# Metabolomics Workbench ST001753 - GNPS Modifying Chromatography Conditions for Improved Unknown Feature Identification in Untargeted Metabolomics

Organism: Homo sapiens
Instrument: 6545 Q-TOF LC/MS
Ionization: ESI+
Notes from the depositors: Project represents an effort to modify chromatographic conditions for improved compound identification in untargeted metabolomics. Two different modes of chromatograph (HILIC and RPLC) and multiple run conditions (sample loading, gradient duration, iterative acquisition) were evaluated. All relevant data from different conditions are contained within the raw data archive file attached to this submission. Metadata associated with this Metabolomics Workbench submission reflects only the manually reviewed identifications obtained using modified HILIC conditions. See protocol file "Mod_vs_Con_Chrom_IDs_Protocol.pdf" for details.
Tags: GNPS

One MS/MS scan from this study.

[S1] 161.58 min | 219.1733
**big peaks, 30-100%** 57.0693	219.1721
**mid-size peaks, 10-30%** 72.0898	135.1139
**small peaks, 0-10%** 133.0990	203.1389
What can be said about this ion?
Small ions: 57.0693 C4H9+. Formula candidates: C15H23O+ (score 0.42, explains 42%). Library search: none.
